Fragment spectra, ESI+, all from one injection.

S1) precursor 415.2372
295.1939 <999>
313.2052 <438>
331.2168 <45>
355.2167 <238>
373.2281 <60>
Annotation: Precursor loses C2H4O2 to 355.2167. Tentative formulas, best first: C27H31N2O2+ (80% of fragment height); C18H41O6P2+ (83% of fragment height). The first would be C27H30N2O2 as [M+H]+. If C27H31N2O2+: fragments: 373.2281 C25H29N2O+, 355.2167 C25H27N2+, 331.2168 C23H27N2+. It comes off at 135 s.

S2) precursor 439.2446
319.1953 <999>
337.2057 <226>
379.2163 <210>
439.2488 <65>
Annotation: Unknown. It comes off at 115 s.

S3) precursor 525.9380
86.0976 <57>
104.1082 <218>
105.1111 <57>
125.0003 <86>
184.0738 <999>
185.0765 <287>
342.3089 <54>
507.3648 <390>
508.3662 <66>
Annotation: Small ions: 104.1082 C5H14NO+, 86.0976 C5H12N+. It comes off at 141 s.

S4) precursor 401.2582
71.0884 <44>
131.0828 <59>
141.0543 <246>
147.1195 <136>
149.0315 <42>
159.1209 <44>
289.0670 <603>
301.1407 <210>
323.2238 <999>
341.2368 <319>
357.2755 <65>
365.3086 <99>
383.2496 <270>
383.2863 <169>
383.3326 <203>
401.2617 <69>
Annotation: Precursor loses H2O to 383.2496, C2H4O2 to 341.2368. It comes off at 192 s.

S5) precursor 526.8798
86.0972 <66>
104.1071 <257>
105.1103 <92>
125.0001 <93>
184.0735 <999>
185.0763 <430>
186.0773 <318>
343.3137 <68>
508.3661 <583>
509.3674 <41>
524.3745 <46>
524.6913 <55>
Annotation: Small ions: 104.1071 C5H14NO+, 86.0972 C5H12N+. It comes off at 143 s.

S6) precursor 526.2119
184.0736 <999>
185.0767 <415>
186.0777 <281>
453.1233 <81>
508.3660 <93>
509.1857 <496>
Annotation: Precursor loses NH3 to 509.1857. It comes off at 131 s.

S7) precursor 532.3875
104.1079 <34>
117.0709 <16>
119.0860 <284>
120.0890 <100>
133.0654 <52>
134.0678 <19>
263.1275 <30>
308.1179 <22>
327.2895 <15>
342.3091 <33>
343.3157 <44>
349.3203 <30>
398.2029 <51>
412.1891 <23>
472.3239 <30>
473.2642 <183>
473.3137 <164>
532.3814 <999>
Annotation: Precursor loses C3H9N to 473.3137. Small ions: 119.0860 C9H11+, 117.0709 C9H9+, 104.1079 C5H14NO+. It comes off at 136 s.

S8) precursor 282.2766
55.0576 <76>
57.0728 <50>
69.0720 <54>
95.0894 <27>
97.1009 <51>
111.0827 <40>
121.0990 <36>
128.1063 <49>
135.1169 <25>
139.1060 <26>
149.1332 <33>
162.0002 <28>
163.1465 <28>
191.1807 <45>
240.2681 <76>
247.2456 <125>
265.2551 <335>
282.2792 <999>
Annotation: Ion C18H36NO+, likely [M+H]+ of C18H35NO; structure open. This scan alone may not settle the call. It comes off at 166 s.
Fragment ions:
97.1009 C7H13+
128.1063 C7H14NO+
135.1169 C10H15+
149.1332 C11H17+
240.2681 C16H34N+ loss of C2H2O
265.2551 C18H33O+ loss of NH3
282.2792 C18H36NO+ (precursor)

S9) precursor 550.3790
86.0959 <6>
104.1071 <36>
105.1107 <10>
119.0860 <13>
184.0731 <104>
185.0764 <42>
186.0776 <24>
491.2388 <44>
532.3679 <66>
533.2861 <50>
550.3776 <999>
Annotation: Ion formula probably C28H55NO7P+. What was isolated is the M+2 isotope of that ion. It comes off at 118 s.

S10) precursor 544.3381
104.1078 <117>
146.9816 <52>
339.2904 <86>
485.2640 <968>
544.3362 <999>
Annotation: Ion C26H52NNaO7P+, likely [M+Na]+ of C26H52NO7P; structure open. Class: Glycerophospholipids. This scan alone may not settle the call. It comes off at 110 s.
Fragment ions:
104.1078 C5H14NO+
146.9816 C2H5NaO4P+
339.2904 C21H39O3+
485.2640 C23H43NaO7P+ loss of C3H9N
544.3362 C26H52NNaO7P+ (precursor)

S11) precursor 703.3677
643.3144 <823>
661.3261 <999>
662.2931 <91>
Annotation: Precursor loses C3H6 to 661.3261. Tentative formulas, best first: C38H55O12+ (77% of fragment height). It comes off at 159 s.

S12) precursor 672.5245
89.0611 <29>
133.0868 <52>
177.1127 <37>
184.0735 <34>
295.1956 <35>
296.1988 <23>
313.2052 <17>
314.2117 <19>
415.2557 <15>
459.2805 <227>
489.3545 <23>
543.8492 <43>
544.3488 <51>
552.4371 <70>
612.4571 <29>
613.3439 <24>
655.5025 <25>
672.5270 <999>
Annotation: Ion C34H74NO11+, likely [M+NH4]+ of C34H70O11; structure open. Class: Organooxygen compounds. It comes off at 134 s.
Fragment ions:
133.0868 C6H13O3+
177.1127 C8H17O4+
184.0735 C9H12O4+•
295.1956 C20H25NO+•
296.1988 C17H28O4+•
314.2117 C20H28NO2+
415.2557 C18H39O10+
459.2805 C20H43O11+
552.4371 C33H60O6+•
655.5025 C34H71O11+ loss of NH3
672.5270 C34H74NO11+ (precursor)
Chance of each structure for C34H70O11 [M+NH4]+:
0.35 CCCCCCCCCCCCCCOCCOCCOCCOCCOCCOCCOCCOCCOCCOCCO
0.05 CCCCCCCCCCCCC(C)OCCOCCOCCOCCOCCOCCOCCOCCOCCOCCO (in silico)
0.60 other

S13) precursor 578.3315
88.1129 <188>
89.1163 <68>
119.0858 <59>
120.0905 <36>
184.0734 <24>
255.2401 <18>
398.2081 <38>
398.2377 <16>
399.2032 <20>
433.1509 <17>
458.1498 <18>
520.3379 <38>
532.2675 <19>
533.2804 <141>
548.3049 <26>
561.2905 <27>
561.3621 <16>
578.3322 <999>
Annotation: Small ions: 119.0858 C9H11+, 88.1129 C5H14N+. It comes off at 129 s.

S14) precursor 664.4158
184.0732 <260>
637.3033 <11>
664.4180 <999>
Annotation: Tentative formulas, best first: C33H63NO10P+ (63% of fragment height). It comes off at 161 s.

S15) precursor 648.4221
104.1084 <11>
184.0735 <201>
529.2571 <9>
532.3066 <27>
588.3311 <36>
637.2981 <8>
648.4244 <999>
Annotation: Small ions: 104.1084 C5H14NO+. Tentative formulas, best first: C33H63NO9P+ (67% of fragment height). It comes off at 155 s.

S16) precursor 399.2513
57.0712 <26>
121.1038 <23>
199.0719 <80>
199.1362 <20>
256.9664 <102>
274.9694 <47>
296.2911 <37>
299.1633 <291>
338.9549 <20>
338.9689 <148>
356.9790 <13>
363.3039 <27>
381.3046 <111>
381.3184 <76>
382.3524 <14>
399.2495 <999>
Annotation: Ion C18H40O7P+, likely [M+H]+ of C18H39O7P; structure open. It comes off at 174 s.

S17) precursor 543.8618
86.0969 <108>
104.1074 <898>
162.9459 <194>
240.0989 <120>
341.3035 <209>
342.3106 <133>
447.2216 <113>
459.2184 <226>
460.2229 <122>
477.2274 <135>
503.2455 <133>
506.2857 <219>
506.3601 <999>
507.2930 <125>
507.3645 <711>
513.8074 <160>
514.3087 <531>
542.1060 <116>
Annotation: Small ions: 104.1074 C5H14NO+, 86.0969 C5H12N+. It comes off at 149 s.

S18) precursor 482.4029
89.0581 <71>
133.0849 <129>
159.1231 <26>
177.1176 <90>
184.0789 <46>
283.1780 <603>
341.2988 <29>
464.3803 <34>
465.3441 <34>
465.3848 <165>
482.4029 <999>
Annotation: Ion formula probably C25H56NO7+. This scan alone may not settle the call. It comes off at 174 s.

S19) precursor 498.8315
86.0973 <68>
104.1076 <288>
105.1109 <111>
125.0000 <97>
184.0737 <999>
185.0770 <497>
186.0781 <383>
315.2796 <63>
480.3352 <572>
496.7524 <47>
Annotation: Small ions: 104.1076 C5H14NO+, 86.0973 C5H12N+. It comes off at 100 s.

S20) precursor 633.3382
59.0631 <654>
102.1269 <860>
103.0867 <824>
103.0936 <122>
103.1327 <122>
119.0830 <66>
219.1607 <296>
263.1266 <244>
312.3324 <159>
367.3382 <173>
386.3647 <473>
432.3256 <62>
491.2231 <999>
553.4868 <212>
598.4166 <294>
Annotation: Small ions: 103.0867 C4H11N2O+, 102.1269 C6H16N+. It comes off at 177 s.

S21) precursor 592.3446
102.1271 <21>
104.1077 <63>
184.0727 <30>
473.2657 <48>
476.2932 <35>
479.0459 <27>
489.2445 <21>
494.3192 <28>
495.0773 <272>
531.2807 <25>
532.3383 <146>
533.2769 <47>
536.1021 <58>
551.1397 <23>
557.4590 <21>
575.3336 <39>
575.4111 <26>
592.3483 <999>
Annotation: Small ions: 104.1077 C5H14NO+, 102.1271 C6H16N+. It comes off at 124 s.

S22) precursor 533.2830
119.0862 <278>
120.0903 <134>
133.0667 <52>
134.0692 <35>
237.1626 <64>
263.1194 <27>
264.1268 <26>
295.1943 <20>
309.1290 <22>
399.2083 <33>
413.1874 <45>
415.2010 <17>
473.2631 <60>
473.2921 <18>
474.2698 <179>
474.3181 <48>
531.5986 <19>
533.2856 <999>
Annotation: Precursor loses C2H4O2 to 473.2631. Small ions: 119.0862 C9H11+. It comes off at 133 s.

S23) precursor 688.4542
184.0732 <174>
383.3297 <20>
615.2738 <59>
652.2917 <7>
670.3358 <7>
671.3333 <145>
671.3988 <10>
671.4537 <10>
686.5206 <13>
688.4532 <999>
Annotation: Ion formula probably C36H67NO9P+. This scan alone may not settle the call. It comes off at 180 s.

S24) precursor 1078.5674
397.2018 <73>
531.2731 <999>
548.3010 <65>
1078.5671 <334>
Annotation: Ion formula probably C66H80NO12+. Another ion of the same compound would help confirm this. Some main peaks are unassigned, so the spectrum may be mixed. It comes off at 173 s.

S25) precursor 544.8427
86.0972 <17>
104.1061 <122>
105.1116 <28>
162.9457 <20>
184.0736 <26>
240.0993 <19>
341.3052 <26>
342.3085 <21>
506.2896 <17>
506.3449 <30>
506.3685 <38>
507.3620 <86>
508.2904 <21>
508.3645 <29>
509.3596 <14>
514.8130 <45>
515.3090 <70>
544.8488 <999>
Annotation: Small ions: 104.1061 C5H14NO+, 86.0972 C5H12N+. It comes off at 149 s.

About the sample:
Organism or sample type: Rattus norvegicus
Time: 52 weeks of diet
Method: reversed phase LC-QTOF
Treatment: ad libitum feeding
Genotype: high capacity runner
Feeding state: Fast
Material: plasma
Project: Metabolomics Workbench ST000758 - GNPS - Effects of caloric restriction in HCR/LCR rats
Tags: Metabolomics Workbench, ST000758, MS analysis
